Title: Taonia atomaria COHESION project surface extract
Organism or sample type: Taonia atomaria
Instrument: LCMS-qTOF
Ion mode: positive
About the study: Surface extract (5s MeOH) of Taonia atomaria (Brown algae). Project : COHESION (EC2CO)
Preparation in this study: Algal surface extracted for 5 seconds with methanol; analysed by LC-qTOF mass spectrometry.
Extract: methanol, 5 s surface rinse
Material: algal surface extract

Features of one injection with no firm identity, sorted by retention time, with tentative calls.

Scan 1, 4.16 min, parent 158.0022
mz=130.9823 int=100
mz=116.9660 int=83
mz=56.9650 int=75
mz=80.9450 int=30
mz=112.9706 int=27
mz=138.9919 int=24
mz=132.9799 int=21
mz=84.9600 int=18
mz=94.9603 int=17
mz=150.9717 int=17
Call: Reads as inorganic or metal-containing ion.

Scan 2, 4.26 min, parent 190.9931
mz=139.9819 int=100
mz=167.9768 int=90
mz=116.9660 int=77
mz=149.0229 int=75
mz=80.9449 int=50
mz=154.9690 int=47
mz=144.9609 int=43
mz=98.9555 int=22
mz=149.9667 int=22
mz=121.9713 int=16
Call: Reads as inorganic or metal-containing ion.

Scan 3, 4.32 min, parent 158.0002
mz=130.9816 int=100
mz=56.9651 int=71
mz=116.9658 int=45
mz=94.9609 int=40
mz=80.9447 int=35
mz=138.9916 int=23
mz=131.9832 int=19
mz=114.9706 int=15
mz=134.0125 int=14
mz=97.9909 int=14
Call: Reads as inorganic or metal-containing ion.

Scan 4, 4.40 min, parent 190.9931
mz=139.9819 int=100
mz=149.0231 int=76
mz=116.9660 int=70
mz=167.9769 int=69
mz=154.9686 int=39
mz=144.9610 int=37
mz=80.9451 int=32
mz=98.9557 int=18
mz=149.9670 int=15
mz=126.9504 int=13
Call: Reads as inorganic or metal-containing ion.

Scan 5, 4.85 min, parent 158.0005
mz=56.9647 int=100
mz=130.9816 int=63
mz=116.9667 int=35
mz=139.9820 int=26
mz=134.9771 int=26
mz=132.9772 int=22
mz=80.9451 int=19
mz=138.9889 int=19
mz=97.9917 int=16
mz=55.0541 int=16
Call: Reads as inorganic or metal-containing ion.

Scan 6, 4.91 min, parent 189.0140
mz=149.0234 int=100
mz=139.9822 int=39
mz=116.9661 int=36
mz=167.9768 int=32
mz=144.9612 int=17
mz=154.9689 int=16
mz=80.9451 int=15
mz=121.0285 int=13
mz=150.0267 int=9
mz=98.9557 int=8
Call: Reads as inorganic or metal-containing ion.

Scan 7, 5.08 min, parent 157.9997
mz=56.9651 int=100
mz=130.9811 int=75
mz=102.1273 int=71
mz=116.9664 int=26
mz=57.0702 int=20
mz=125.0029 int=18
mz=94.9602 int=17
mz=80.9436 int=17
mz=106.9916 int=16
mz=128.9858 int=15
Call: Reads as inorganic or metal-containing ion.

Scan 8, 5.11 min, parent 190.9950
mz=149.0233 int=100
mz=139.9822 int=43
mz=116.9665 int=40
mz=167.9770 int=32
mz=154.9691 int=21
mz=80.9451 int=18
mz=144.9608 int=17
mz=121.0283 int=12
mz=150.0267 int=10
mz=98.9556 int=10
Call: Reads as inorganic or metal-containing ion.
